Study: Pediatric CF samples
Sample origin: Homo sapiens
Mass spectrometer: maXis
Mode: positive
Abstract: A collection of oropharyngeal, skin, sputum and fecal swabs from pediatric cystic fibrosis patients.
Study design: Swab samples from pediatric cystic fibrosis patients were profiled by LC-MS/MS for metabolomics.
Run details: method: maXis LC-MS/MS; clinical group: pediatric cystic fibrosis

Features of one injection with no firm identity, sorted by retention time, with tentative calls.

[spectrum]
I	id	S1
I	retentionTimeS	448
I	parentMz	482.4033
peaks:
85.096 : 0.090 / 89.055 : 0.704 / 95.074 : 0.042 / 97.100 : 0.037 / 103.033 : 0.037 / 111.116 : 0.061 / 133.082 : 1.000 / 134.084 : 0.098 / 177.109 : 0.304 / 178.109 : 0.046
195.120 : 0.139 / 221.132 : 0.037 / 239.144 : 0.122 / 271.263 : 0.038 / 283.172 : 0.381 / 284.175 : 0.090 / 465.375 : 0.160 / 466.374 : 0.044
The ion is C25H56NO7+. This scan alone may not settle the call. Much of the strong signal is not assigned to this ion.

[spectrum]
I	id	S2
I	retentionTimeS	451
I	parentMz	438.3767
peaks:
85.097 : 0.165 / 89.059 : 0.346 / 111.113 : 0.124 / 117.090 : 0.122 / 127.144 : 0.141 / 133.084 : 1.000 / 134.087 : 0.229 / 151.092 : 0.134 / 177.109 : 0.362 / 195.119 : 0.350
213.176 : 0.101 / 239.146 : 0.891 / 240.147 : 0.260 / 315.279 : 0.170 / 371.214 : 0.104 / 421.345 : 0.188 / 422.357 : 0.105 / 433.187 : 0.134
Tentative composition C23H52NO6+. This scan alone may not settle the call. Much of the strong signal is not assigned to this ion.

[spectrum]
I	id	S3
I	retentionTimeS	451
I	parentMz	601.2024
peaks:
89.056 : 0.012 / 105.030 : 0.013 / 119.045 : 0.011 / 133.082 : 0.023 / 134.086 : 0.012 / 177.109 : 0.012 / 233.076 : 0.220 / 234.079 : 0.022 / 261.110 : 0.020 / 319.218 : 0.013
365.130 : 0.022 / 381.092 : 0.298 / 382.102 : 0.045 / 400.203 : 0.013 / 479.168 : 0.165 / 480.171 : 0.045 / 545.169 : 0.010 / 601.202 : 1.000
Tentative composition C32H34NaO10+. This scan alone may not settle the call.
Peak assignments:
  m/z 601.202 C32H34NaO10+ (precursor)
  m/z 381.092 C19H18NaO7+
  m/z 365.130 C29H17+
  m/z 105.030 C5H6NaO+

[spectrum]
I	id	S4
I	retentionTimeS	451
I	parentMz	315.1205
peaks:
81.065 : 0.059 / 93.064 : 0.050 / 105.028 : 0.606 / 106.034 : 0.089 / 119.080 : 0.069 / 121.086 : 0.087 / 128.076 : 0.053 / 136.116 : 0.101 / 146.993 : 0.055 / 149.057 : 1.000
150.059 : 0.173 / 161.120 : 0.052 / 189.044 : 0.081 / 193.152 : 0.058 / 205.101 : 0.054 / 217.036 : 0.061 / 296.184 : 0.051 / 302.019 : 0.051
The ion is C18H19O5+. This scan alone may not settle the call. Much of the strong signal is not assigned to this ion.

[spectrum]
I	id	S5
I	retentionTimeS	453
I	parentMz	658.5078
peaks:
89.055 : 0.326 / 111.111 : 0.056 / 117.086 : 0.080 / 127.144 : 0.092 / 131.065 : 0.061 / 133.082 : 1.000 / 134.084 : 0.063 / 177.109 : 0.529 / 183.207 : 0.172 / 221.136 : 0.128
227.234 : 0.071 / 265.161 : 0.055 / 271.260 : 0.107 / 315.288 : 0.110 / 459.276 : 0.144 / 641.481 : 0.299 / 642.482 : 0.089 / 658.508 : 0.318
The ion is C33H72NO11+. This scan alone may not settle the call. Much of the strong signal is not assigned to this ion.

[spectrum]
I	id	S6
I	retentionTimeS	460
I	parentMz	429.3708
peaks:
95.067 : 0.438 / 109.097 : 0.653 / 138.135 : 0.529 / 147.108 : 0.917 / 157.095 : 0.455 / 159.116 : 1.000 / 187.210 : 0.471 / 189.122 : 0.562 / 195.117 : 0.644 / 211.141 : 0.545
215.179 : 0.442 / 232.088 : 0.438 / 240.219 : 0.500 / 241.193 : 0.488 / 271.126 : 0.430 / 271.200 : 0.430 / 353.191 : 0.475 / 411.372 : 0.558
Tentative composition C29H49O2+.

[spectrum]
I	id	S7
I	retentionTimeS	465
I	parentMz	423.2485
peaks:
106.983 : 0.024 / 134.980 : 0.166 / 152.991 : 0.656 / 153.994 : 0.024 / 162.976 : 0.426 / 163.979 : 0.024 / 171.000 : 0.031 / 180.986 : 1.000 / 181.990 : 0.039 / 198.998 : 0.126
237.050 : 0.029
Tentative composition C20H40O7P+. Another ion of the same compound would help confirm this. Much of the strong signal is not assigned to this ion.

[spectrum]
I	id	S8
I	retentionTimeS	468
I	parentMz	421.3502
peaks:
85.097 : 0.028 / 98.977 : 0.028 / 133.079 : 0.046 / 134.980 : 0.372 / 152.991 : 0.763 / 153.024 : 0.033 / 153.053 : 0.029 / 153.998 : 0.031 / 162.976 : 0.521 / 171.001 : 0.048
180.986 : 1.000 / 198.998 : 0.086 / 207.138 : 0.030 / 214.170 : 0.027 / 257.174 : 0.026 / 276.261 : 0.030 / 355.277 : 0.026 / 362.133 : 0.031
Tentative composition C23H49O6+. Another ion of the same compound would help confirm this. Much of the strong signal is not assigned to this ion.

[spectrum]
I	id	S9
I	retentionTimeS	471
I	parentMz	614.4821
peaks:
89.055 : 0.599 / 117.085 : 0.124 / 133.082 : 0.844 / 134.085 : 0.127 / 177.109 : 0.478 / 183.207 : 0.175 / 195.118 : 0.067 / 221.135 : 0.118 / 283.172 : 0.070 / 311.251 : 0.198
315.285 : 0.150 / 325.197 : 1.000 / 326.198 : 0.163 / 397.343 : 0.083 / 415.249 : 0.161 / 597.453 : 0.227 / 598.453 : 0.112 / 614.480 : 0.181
Tentative composition C31H68NO10+. This scan alone may not settle the call. Much of the strong signal is not assigned to this ion.

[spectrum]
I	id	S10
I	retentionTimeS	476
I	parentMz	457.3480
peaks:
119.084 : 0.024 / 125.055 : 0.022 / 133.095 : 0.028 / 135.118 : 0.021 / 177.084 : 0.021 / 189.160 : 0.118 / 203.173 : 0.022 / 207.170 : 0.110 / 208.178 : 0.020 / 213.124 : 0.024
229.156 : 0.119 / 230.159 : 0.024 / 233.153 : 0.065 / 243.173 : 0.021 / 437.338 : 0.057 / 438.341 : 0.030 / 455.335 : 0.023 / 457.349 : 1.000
No formula scored well. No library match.

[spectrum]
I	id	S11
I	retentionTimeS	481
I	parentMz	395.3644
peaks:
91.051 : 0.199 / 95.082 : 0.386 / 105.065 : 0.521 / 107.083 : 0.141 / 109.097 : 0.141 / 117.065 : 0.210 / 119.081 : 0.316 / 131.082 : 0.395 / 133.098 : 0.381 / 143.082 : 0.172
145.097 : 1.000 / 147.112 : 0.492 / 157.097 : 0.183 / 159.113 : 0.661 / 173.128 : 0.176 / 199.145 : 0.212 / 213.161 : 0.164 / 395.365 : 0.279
Tentative composition C29H47+. This scan alone may not settle the call. Much of the strong signal is not assigned to this ion.

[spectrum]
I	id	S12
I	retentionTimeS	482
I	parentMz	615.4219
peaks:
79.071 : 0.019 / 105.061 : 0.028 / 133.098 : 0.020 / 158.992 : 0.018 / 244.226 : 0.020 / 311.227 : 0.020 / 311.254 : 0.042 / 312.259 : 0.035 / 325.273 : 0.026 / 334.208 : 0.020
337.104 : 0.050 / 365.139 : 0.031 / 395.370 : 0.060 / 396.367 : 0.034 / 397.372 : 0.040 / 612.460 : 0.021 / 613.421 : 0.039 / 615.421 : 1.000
Tentative composition C35H60NaO7+. This scan alone may not settle the call.

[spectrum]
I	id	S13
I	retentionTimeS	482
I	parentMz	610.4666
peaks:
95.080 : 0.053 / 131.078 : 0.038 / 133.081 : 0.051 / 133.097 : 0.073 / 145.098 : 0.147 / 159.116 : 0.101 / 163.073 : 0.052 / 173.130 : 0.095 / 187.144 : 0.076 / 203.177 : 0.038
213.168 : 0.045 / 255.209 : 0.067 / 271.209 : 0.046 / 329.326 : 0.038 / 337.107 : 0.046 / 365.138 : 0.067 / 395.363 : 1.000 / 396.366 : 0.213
Likely formula C35H60O7 ([M+NH4]+, ion C35H64NO7+).

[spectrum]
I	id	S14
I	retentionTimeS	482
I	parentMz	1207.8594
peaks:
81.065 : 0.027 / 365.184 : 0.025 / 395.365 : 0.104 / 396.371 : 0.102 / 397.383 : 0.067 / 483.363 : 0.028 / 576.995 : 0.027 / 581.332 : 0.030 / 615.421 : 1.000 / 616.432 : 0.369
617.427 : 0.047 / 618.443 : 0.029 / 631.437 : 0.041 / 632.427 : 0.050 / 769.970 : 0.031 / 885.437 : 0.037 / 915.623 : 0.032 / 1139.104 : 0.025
Tentative composition C70H120NaO14+. Another ion of the same compound would help confirm this. Much of the strong signal is not assigned to this ion.

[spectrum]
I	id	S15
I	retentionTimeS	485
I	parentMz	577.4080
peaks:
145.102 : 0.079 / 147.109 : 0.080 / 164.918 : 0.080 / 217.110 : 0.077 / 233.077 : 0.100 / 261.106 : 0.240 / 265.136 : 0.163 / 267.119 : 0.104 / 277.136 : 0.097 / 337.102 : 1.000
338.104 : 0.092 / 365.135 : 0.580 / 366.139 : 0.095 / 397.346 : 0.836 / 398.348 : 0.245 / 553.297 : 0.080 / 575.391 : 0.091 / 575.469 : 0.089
Tentative composition C34H57O7+. Much of the strong signal is not assigned to this ion.

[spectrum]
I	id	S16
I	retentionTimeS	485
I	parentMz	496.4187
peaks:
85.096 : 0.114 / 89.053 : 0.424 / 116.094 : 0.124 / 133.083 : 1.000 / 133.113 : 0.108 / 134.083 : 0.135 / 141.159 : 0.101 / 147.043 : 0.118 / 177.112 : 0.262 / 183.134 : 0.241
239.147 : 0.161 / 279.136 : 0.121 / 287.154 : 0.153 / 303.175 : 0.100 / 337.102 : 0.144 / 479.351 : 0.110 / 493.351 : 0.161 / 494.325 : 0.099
Tentative composition C26H58NO7+. Much of the strong signal is not assigned to this ion.

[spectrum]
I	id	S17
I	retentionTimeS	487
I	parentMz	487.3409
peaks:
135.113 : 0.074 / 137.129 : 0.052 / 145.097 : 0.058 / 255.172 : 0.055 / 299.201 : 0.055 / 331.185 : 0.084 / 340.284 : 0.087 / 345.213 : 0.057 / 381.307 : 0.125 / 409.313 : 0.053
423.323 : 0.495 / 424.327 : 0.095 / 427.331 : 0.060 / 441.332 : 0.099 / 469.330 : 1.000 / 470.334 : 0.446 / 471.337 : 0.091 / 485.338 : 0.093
The ion is C30H47O5+. This scan alone may not settle the call.
Structure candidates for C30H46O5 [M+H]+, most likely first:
  Quillaic acid, CC1(C)CCC2(C(=O)O)C(O)CC3(C)C(=CCC4C5(C)CCC(O)C(C)(C=O)C5CCC43C)C2C1 (0.08)
  CC1(C)CCC2(C(=O)O)CCC3(C)C(=CCC4C5(C)CC(O)OCC(C)(C=O)C5CCC43C)C2C1 (0.05)
  none of these (0.87)
Peak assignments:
  m/z 469.330 C30H45O4+ (loss of H2O)
  m/z 423.323 C29H43O2+ (loss of CH2O2 + H2O)

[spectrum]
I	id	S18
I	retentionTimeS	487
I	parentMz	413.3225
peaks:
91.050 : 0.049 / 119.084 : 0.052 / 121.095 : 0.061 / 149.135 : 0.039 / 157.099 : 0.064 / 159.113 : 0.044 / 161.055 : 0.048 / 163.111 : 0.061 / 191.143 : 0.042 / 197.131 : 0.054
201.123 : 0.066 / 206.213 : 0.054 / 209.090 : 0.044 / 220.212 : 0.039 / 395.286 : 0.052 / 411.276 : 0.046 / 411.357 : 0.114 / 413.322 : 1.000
By mass alone: 159.113 C7H15N2O2+. No formula scored well. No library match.

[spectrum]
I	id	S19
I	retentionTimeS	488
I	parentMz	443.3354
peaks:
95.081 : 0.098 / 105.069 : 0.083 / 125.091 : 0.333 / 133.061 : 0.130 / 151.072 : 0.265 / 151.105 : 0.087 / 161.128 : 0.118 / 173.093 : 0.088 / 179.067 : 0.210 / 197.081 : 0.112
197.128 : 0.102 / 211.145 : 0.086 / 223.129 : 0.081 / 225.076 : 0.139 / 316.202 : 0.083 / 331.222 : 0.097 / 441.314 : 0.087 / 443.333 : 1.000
By mass alone: 161.128 C7H17N2O2+, 105.069 C8H9+. No formula scored well. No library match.

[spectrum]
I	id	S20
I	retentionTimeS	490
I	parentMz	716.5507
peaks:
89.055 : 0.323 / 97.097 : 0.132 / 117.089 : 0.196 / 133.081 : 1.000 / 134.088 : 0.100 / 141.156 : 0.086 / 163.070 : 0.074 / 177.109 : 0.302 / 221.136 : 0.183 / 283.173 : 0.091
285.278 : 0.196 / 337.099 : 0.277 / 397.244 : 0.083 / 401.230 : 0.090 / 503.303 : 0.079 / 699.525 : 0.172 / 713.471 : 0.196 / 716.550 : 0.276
Tentative composition C36H78NO12+. Much of the strong signal is not assigned to this ion.

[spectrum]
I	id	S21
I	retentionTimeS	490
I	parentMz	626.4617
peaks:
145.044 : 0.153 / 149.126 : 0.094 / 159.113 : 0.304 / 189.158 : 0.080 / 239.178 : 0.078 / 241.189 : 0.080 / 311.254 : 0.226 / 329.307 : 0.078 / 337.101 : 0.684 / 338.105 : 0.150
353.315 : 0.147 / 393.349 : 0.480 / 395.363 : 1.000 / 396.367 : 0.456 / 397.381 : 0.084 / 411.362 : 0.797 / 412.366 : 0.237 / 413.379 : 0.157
Tentative composition C35H64NO8+. This scan alone may not settle the call.

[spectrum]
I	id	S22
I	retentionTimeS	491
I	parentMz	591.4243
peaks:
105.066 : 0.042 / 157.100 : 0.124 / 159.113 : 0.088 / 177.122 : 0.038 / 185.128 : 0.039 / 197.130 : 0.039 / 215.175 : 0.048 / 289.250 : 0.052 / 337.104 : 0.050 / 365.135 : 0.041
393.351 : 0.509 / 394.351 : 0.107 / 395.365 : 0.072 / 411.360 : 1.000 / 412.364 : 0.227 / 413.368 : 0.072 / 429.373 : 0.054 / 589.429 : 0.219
Likely formula C35H58O7 ([M+H]+, ion C35H59O7+).
Peak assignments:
  m/z 429.373 C29H49O2+
  m/z 411.360 C29H47O+
  m/z 395.365 C29H47+
  m/z 393.351 C29H45+
  m/z 289.250 C20H33O+
  m/z 157.100 C12H13+

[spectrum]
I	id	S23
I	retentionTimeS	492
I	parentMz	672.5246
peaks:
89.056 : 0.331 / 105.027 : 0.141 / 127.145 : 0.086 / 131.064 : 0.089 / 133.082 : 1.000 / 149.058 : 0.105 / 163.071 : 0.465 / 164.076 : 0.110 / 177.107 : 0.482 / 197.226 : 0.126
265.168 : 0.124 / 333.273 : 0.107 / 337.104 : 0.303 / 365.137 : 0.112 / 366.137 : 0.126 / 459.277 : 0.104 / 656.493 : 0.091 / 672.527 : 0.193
Likely formula C34H70O11 ([M+NH4]+, ion C34H74NO11+). Much of the strong signal is not assigned to this ion.

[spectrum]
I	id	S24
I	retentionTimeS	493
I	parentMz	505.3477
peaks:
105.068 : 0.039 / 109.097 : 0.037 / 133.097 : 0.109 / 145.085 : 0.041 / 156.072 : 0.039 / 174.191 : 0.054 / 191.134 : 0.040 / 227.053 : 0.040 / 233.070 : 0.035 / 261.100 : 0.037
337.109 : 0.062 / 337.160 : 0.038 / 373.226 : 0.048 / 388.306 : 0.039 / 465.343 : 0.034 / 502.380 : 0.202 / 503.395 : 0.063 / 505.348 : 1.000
Tentative composition C30H49O6+. This scan alone may not settle the call.

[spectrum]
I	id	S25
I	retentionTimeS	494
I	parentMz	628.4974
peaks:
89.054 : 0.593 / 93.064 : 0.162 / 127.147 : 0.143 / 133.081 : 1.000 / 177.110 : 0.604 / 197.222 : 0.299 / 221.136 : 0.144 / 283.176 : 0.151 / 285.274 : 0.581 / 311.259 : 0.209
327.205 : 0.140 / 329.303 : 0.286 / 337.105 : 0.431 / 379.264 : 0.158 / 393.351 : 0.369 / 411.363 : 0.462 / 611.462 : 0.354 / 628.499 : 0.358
Tentative composition C32H70NO10+. Much of the strong signal is not assigned to this ion.
